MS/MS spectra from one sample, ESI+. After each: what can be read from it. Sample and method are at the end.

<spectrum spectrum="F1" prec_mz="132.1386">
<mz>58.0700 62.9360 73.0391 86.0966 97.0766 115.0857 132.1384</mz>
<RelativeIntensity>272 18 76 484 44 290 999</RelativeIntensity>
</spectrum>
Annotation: The ion is C7H18NO+. This scan alone may not settle the call. Retention 0.1 min.

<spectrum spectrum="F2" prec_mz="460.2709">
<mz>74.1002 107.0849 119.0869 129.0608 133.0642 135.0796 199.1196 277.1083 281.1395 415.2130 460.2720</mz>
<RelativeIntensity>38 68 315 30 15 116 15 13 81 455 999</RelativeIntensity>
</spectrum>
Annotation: Tentative composition C26H38NO6+. Estimated probability 0.59. Retention 0.5 min.
Fragment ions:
  107.0849: C8H11+
  135.0796: C9H11O+
  281.1395: C15H21O5+
  415.2130: C24H31O6+ (C2H7N lost)
  460.2720: C26H38NO6+ precursor

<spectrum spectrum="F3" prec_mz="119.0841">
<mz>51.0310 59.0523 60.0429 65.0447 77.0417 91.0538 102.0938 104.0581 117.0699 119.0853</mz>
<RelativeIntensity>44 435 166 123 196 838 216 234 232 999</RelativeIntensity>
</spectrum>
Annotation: Precursor loses C2H4 to 91.0538. Fragments with one fitting formula: 117.0699 C9H9+, 91.0538 C7H7+. Often a marker: 91.0538 (benzyl or tropylium); isomers are possible. No confident formula. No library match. Retention 0.8 min.

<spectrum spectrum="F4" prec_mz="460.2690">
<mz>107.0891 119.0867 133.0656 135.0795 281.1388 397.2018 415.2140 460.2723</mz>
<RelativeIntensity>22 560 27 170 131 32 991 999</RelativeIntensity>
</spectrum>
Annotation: Tentative composition C26H38NO6+. Estimated probability 0.59. Retention 0.8 min.
Fragment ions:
  119.0867: C9H11+
  135.0795: C9H11O+
  281.1388: C15H21O5+
  415.2140: C24H31O6+ (C2H7N lost)
  460.2723: C26H38NO6+ precursor

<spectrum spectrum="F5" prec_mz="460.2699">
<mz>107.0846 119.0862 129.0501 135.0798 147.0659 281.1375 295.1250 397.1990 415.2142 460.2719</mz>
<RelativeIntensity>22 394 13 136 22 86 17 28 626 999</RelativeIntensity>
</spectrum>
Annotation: Tentative composition C26H38NO6+. Estimated probability 0.59. Retention 1.0 min.
Fragment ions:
  119.0862: C9H11+
  135.0798: C9H11O+
  281.1375: C15H21O5+
  397.1990: C24H29O5+ (C2H9NO lost)
  415.2142: C24H31O6+ (C2H7N lost)
  460.2719: C26H38NO6+ precursor

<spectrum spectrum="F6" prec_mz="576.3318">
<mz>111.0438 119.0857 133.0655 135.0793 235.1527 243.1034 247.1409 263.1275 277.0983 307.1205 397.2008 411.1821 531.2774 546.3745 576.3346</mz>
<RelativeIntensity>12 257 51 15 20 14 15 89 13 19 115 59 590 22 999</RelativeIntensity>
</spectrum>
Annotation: Fragments with one fitting formula: 119.0857 C9H11+. Formula candidates: C35H46NO6+ (score 0.22, explains 86%). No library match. Retention 2.2 min.

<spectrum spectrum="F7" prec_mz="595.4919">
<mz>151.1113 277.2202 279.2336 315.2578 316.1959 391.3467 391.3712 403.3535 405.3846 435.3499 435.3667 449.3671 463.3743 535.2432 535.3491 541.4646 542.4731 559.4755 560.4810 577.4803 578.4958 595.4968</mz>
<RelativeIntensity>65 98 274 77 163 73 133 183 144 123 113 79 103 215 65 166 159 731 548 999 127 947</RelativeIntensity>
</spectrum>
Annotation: Tentative composition C36H67O6+. Estimated probability 0.80. Retention 2.5 min.
Fragment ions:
  151.1113: C10H15O+
  279.2336: C18H31O2+
  435.3499: C27H47O4+
  435.3667: C24H51O6+
  541.4646: C36H61O3+ (3 H2O lost)
  542.4731: C36H62O3+•
  559.4755: C36H63O4+ (2 H2O lost)
  560.4810: C36H64O4+•
  577.4803: C36H65O5+ (H2O lost)
  595.4968: C36H67O6+ precursor

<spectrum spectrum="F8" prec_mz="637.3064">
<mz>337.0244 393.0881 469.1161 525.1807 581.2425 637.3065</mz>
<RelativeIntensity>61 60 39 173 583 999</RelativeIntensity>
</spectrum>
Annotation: Tentative composition C33H51O8P2+. Another ion of the same compound would help confirm this. Estimated probability 0.63. Retention 2.7 min.
Fragment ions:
  393.0881: C15H23O8P2+
  469.1161: C21H27O8P2+
  525.1807: C25H35O8P2+
  581.2425: C29H43O8P2+ (C4H8 lost)
  637.3065: C33H51O8P2+ precursor

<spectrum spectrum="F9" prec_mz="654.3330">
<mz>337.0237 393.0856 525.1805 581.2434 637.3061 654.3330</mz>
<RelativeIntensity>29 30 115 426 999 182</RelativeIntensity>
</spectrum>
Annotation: Tentative composition C33H54NO8P2+. Estimated probability 0.51. Retention 2.7 min.
Candidates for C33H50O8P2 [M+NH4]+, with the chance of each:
  CC(C)(C)c1ccc(OP2(=O)OCC3(CO2)COP(=O)(Oc2ccc(C(C)(C)C)cc2C(C)(C)C)OC3)c(C(C)(C)C)c1, p=0.38
  something else, p=0.62
Fragment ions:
  525.1805: C25H35O8P2+
  581.2434: C29H43O8P2+ (C4H11N lost)
  637.3061: C33H51O8P2+ (NH3 lost)
  654.3330: C33H54NO8P2+ precursor

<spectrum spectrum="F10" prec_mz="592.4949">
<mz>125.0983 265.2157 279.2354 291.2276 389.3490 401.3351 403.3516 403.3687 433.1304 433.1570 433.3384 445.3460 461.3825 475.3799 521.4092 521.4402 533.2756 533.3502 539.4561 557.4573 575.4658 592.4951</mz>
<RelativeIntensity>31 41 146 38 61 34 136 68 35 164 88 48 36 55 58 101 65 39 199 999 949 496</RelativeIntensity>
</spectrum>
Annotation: C36H66NO5+; most likely C36H62O5 as [M+NH4]+. No structure assigned. Estimated probability 0.88. Retention 2.9 min.
Fragment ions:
  265.2157: C17H29O2+
  475.3799: C30H51O4+
  557.4573: C36H61O4+ (H2O + NH3 lost)
  575.4658: C36H63O5+ (NH3 lost)
  592.4951: C36H66NO5+ precursor

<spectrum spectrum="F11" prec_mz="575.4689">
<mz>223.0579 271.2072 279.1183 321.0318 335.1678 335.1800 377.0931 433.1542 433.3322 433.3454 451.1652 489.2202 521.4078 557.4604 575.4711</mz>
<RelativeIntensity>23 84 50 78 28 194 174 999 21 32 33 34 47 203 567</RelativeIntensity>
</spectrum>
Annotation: Tentative composition C36H63O5+. This scan alone may not settle the call. Some main peaks are unassigned, so the spectrum may be mixed. Retention 2.9 min.

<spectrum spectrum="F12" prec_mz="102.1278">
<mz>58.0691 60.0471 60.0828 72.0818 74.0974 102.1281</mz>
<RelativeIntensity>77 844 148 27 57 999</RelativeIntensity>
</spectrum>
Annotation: Tentative composition C6H16N+. Retention 2.9 min.

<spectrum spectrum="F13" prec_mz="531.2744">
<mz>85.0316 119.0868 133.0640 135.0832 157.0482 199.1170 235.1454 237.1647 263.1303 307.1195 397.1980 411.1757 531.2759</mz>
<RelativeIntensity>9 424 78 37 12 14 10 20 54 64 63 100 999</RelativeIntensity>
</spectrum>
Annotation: Tentative composition C33H39O6+. Another ion of the same compound would help confirm this. Estimated probability 0.88. Retention 3.0 min.
Fragment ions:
  119.0868: C9H11+
  133.0640: C9H9O+
  237.1647: C18H21+
  307.1195: C16H19O6+
  397.1980: C31H25+
  531.2759: C33H39O6+ precursor

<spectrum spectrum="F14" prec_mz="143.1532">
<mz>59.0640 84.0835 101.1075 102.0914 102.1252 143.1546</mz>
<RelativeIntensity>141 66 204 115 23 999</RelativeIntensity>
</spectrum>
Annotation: C8H19N2+; most likely C8H18N2 as [M+H]+. No structure assigned. Retention 3.0 min.

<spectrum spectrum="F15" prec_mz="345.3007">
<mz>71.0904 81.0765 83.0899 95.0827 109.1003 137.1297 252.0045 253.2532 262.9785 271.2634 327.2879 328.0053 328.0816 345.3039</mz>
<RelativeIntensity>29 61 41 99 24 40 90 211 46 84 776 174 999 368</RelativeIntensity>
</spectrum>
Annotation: The ion is C20H41O4+. This scan alone may not settle the call. Retention 3.1 min.

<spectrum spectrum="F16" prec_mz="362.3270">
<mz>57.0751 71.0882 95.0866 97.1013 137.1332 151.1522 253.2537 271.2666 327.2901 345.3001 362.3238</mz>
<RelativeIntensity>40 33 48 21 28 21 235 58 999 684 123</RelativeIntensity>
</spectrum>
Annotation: Probably MG 17:0, C20H40O4, as [M+NH4]+. Estimated probability 0.83. Retention 3.1 min.
Fragment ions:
  95.0866: C7H11+
  253.2537: C17H33O+
  327.2901: C20H39O3+ (H2O + NH3 lost)
  345.3001: C20H41O4+ (NH3 lost)
  362.3238: C20H44NO4+ precursor

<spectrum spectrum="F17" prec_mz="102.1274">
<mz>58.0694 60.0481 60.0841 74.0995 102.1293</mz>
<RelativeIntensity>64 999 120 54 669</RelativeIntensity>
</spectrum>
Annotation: Tentative composition C6H16N+. Retention 3.1 min.

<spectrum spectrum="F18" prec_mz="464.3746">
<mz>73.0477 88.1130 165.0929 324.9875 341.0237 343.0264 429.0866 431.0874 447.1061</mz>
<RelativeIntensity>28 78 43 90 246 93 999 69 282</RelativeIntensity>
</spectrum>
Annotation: Reads as siloxane background ion. Estimated probability 0.95. Retention 3.5 min.

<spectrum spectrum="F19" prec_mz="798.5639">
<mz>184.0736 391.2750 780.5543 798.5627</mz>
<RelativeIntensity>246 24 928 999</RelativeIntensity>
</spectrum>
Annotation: Tentative composition C44H81NO9P+. Estimated probability 0.53. Retention 4.5 min.
Fragment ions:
  184.0736: C5H15NO4P+
  780.5543: C44H79NO8P+ (H2O lost)
  798.5627: C44H81NO9P+ precursor

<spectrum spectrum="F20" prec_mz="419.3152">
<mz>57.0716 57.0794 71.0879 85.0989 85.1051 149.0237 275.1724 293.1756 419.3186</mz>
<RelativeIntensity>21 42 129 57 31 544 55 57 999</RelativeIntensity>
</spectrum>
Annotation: Tentative composition C26H43O4+. The call may need more than this one scan. Estimated probability 0.74. Retention 4.6 min.
Candidates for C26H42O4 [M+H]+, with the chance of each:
  Diisononyl phthalate, CC(C)CCCCCCOC(=O)c1ccccc1C(=O)OCCCCCCC(C)C, p=0.19
  Maxacalcitol, C=C1C(=CC=C2CCCC3(C)C2CCC3C(C)OCCC(C)(C)O)CC(O)CC1O, p=0.15
  Bis(3,5,5-trimethylhexyl) phthalate, CC(CCOC(=O)c1ccccc1C(=O)OCCC(C)CC(C)(C)C)CC(C)(C)C, p=0.06
  Dinonyl phthalate, CCCCCCCCCOC(=O)c1ccccc1C(=O)OCCCCCCCCC, p=0.04
  something else, p=0.56
Fragment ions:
  149.0237: C8H5O3+
  293.1756: C17H25O4+
  419.3186: C26H43O4+ precursor

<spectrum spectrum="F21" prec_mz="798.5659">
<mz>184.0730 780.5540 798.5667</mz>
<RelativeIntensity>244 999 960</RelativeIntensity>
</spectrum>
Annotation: C44H81NO9P+; most likely C44H80NO9P as [M+H]+. No structure assigned. This scan alone may not settle the call. Estimated probability 0.70. Retention 4.7 min.
Fragment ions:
  184.0730: C5H15NO4P+
  780.5540: C44H79NO8P+ (H2O lost)
  798.5667: C44H81NO9P+ precursor

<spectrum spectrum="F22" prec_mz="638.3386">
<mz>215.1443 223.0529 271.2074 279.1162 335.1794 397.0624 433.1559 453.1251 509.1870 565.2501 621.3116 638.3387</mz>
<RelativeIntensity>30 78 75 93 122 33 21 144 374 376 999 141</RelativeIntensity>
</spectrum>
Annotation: Tentative composition C33H54NO7P2+. Estimated probability 0.59. Retention 4.7 min.
Candidates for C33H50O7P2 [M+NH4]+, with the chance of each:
  CC(C)(C)c1ccc(OP2OCC3(CO2)COP(=O)(Oc2ccc(C(C)(C)C)cc2C(C)(C)C)OC3)c(C(C)(C)C)c1, p=0.38
  something else, p=0.62
Fragment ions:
  271.2074: C19H27O+
  453.1251: C21H27O7P2+
  509.1870: C25H35O7P2+
  565.2501: C29H43O7P2+ (C4H11N lost)
  621.3116: C33H51O7P2+ (NH3 lost)
  638.3387: C33H54NO7P2+ precursor

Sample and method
Sample metadata: run type: pooled QC; method: positive ion mode
Title: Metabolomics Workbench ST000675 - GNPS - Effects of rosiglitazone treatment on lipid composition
